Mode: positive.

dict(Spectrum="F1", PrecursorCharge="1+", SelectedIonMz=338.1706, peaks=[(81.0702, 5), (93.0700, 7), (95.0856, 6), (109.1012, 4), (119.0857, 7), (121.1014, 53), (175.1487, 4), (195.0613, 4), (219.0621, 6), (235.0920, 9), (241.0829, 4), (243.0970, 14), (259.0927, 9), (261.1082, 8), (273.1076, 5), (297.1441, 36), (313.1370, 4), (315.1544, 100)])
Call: Small ions: 121.1014 C9H13+, 119.0857 C9H11+, 95.0856 C7H11+, 93.0700 C7H9+, 81.0702 C6H9+. No formula scored well. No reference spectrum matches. It comes off at 562 s.

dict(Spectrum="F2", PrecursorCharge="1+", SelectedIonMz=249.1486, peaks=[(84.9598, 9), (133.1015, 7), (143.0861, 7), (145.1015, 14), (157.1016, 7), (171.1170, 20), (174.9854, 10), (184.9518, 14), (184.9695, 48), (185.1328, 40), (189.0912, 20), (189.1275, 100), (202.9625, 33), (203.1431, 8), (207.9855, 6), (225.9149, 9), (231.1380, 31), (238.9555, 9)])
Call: Small ions: 171.1170 C13H15+, 157.1016 C12H13+, 145.1015 C11H13+, 143.0861 C11H11+, 133.1015 C10H13+. No formula scored well. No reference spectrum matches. It comes off at 525 s.

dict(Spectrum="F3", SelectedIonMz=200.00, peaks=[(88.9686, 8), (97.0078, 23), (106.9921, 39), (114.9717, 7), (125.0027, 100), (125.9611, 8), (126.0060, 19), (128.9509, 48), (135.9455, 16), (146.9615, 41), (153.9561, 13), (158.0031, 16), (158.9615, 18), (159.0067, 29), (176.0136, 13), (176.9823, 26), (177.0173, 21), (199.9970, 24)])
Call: Reads as inorganic or metal-containing ion. Confidence 0.80. It comes off at 478 s.

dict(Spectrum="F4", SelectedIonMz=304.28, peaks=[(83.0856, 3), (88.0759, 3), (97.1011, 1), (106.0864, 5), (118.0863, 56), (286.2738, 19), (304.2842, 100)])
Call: Small ions: 88.0759 C4H10NO+. No formula scored well. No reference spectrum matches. It comes off at 490 s.

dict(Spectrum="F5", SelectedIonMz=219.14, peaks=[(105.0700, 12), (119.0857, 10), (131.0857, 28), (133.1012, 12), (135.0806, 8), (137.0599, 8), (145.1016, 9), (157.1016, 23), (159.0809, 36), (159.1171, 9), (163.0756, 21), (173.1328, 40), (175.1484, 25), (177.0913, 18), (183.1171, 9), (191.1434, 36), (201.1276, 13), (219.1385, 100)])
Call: Small ions: 173.1328 C13H17+, 159.1171 C12H15+, 157.1016 C12H13+, 145.1016 C11H13+, 135.0806 C9H11O+, 133.1012 C10H13+, 131.0857 C10H11+, 119.0857 C9H11+, 105.0700 C8H9+. No formula scored well. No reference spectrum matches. It comes off at 539 s.

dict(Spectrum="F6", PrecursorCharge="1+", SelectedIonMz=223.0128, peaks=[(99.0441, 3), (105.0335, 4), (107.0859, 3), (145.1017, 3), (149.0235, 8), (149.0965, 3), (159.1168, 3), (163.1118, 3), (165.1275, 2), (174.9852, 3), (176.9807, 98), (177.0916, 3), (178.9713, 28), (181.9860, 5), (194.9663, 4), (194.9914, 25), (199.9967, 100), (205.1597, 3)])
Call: Reads as metal adduct ion. Confidence 0.56. It comes off at 495 s.

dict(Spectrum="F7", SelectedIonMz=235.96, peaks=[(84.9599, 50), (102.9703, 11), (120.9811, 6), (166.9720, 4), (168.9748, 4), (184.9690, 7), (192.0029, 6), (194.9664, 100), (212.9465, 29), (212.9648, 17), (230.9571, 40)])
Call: Reads as inorganic or metal-containing ion. Confidence 0.80. It comes off at 525 s.

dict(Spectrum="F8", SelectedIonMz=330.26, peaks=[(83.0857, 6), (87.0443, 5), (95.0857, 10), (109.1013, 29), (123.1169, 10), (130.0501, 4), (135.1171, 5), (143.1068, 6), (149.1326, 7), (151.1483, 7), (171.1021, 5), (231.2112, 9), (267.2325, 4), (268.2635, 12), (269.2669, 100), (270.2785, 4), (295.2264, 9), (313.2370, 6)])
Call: Small ions: 123.1169 C9H15+, 109.1013 C8H13+, 95.0857 C7H11+, 87.0443 C4H7O2+, 83.0857 C6H11+. No formula scored well. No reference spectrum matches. It comes off at 581 s.

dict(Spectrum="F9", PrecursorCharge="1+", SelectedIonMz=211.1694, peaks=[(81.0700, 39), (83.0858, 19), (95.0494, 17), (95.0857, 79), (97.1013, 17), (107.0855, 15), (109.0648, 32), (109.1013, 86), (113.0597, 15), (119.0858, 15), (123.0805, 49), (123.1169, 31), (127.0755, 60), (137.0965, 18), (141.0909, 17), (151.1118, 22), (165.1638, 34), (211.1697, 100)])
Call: Small ions: 165.1638 C12H21+, 151.1118 C10H15O+, 137.0965 C9H13O+, 127.0755 C7H11O2+, 123.1169 C9H15+, 123.0805 C8H11O+, 113.0597 C6H9O2+, 109.1013 C8H13+, 109.0648 C7H9O+, 107.0855 C8H11+, 97.1013 C7H13+, 95.0857 C7H11+, 95.0494 C6H7O+, 83.0858 C6H11+, 81.0700 C6H9+. No formula scored well. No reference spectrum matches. It comes off at 607 s.

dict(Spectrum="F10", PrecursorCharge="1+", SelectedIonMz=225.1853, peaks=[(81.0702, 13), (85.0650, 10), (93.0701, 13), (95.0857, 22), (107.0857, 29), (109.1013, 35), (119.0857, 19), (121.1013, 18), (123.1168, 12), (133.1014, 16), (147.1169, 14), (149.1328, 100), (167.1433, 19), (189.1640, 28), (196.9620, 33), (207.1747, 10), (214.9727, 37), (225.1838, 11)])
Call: Small ions: 167.1433 C11H19O+, 149.1328 C11H17+, 123.1168 C9H15+, 121.1013 C9H13+, 109.1013 C8H13+, 107.0857 C8H11+, 95.0857 C7H11+, 93.0701 C7H9+, 85.0650 C5H9O+, 81.0702 C6H9+. No formula scored well. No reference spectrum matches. It comes off at 574 s.

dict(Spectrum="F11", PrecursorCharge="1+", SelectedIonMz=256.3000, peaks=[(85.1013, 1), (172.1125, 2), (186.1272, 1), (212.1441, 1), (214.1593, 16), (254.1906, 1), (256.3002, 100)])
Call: Small ions: 85.1013 C6H13+. No formula scored well. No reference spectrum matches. It comes off at 628 s.

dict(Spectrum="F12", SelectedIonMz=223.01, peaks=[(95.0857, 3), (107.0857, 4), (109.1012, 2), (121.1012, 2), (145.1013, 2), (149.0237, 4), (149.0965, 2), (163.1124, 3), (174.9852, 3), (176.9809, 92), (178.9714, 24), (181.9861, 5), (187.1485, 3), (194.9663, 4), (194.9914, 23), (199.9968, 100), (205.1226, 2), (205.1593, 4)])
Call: Reads as inorganic or metal-containing ion. Confidence 0.80. It comes off at 510 s.

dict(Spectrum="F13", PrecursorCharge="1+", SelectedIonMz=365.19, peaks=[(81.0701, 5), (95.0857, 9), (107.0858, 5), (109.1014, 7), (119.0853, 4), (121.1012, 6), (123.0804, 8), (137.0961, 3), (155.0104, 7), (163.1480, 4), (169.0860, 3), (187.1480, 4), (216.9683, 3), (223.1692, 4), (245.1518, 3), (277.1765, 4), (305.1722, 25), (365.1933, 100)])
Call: Small ions: 163.1480 C12H19+, 137.0961 C9H13O+, 121.1012 C9H13+, 119.0853 C9H11+, 109.1014 C8H13+, 107.0858 C8H11+, 95.0857 C7H11+, 81.0701 C6H9+. No formula scored well. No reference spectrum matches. It comes off at 597 s.

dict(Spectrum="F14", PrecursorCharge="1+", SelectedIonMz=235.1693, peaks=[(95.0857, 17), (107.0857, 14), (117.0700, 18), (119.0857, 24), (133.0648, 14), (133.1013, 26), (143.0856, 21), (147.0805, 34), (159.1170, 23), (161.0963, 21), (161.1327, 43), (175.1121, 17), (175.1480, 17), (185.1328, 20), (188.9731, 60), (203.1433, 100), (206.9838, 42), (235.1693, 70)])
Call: Small ions: 161.1327 C12H17+, 159.1170 C12H15+, 133.1013 C10H13+, 119.0857 C9H11+, 117.0700 C9H9+, 107.0857 C8H11+, 95.0857 C7H11+. No formula scored well. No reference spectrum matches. It comes off at 591 s.

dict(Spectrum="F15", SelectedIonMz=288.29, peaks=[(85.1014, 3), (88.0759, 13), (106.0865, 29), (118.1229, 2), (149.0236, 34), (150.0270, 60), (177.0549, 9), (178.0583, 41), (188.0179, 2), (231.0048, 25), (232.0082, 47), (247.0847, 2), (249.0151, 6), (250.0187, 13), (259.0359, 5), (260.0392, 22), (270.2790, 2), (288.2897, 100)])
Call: Small ions: 106.0865 C4H12NO2+, 88.0759 C4H10NO+. No formula scored well. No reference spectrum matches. It comes off at 536 s.

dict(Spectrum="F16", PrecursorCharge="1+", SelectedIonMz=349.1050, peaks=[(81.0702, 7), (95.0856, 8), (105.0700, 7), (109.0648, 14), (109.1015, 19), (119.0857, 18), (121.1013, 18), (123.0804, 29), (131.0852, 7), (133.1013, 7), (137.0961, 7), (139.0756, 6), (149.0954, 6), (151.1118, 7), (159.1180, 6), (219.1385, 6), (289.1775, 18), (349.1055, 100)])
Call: Small ions: 151.1118 C10H15O+, 133.1013 C10H13+, 131.0852 C10H11+, 123.0804 C8H11O+, 121.1013 C9H13+, 119.0857 C9H11+, 109.1015 C8H13+, 109.0648 C7H9O+, 105.0700 C8H9+, 95.0856 C7H11+, 81.0702 C6H9+. No formula scored well. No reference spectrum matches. It comes off at 594 s.

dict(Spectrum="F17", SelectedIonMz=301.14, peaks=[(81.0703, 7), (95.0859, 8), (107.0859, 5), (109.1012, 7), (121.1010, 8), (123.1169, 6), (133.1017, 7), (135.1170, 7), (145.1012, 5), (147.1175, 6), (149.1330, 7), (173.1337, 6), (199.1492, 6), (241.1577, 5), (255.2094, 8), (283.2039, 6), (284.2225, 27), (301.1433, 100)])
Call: Small ions: 149.1330 C11H17+, 147.1175 C11H15+, 145.1012 C11H13+, 135.1170 C10H15+, 133.1017 C10H13+, 123.1169 C9H15+, 121.1010 C9H13+, 109.1012 C8H13+, 107.0859 C8H11+, 95.0859 C7H11+, 81.0703 C6H9+. No formula scored well. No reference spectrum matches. It comes off at 635 s.

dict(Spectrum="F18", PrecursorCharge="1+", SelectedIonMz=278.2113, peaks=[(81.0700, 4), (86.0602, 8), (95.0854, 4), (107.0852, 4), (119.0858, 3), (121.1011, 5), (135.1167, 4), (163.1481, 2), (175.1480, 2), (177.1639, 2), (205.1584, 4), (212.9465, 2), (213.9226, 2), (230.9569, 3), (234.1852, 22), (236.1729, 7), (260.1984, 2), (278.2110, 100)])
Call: Small ions: 163.1481 C12H19+, 135.1167 C10H15+, 121.1011 C9H13+, 119.0858 C9H11+, 107.0852 C8H11+, 95.0854 C7H11+, 86.0602 C4H8NO+, 81.0700 C6H9+. No formula scored well. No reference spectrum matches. It comes off at 588 s.

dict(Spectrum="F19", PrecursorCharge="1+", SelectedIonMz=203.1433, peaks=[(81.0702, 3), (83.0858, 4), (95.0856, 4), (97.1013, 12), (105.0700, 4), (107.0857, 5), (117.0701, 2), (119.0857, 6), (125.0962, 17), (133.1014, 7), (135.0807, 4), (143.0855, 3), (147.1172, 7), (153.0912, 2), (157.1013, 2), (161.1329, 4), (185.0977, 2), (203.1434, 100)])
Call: Small ions: 161.1329 C12H17+, 157.1013 C12H13+, 147.1172 C11H15+, 143.0855 C11H11+, 135.0807 C9H11O+, 133.1014 C10H13+, 125.0962 C8H13O+, 119.0857 C9H11+, 117.0701 C9H9+, 107.0857 C8H11+, 105.0700 C8H9+, 97.1013 C7H13+, 95.0856 C7H11+, 83.0858 C6H11+, 81.0702 C6H9+. No formula scored well. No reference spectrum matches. It comes off at 553 s.

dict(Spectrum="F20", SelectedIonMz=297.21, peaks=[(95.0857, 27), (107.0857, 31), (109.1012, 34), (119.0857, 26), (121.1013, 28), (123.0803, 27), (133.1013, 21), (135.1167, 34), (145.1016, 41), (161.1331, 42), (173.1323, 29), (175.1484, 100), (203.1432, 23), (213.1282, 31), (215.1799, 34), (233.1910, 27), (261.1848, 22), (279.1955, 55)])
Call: Small ions: 161.1331 C12H17+, 135.1167 C10H15+, 133.1013 C10H13+, 121.1013 C9H13+, 119.0857 C9H11+, 109.1012 C8H13+, 107.0857 C8H11+, 95.0857 C7H11+. No formula scored well. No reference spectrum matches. It comes off at 521 s.

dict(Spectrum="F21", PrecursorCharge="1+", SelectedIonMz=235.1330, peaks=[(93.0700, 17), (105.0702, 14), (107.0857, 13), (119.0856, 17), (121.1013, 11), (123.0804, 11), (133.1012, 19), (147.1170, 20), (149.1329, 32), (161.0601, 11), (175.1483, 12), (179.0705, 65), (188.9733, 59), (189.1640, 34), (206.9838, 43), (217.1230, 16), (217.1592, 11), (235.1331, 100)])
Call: Small ions: 149.1329 C11H17+, 147.1170 C11H15+, 133.1012 C10H13+, 121.1013 C9H13+, 119.0856 C9H11+, 107.0857 C8H11+, 105.0702 C8H9+, 93.0700 C7H9+. No formula scored well. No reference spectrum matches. It comes off at 569 s.

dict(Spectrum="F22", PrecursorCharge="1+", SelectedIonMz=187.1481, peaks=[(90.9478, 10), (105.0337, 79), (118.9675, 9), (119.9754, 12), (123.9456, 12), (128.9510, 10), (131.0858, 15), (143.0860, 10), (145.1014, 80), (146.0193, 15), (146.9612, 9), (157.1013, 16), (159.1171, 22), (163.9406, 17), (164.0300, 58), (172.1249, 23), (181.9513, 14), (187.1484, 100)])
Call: Small ions: 159.1171 C12H15+, 157.1013 C12H13+, 145.1014 C11H13+, 143.0860 C11H11+, 131.0858 C10H11+. No formula scored well. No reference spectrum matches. It comes off at 545 s.

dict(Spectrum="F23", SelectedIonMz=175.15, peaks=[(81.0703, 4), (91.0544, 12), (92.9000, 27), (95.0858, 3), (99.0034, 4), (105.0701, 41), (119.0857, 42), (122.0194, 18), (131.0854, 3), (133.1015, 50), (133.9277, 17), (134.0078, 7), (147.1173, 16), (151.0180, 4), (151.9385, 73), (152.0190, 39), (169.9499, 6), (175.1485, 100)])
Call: Small ions: 147.1173 C11H15+, 133.1015 C10H13+, 119.0857 C9H11+, 105.0701 C8H9+, 91.0544 C7H7+, 81.0703 C6H9+. Often a marker: 91.0544 (benzyl or tropylium); isomers are possible. No formula scored well. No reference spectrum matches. It comes off at 633 s.

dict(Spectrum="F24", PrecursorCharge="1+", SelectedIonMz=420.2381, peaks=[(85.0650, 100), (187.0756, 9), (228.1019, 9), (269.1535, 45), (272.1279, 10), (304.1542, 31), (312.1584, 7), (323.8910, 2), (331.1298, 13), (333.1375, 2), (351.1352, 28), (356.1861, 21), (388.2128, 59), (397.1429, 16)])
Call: Small ions: 85.0650 C5H9O+. No formula scored well. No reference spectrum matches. It comes off at 501 s.

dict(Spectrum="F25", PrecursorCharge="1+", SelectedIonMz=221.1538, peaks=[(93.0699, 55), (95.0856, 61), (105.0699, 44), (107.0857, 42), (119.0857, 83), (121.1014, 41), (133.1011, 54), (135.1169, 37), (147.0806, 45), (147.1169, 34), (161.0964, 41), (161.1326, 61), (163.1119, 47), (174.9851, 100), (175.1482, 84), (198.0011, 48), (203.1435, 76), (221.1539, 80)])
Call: Small ions: 163.1119 C11H15O+, 161.1326 C12H17+, 147.1169 C11H15+, 135.1169 C10H15+, 133.1011 C10H13+, 121.1014 C9H13+, 119.0857 C9H11+, 107.0857 C8H11+, 105.0699 C8H9+, 95.0856 C7H11+, 93.0699 C7H9+. No formula scored well. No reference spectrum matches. It comes off at 591 s.

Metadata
MS platform: Q-Exactive
Run details: extract: filtered (DOM); material: culture dissolved organic matter; run type: medium control
Title: Pseudonitzschia Metabolomes
Keywords: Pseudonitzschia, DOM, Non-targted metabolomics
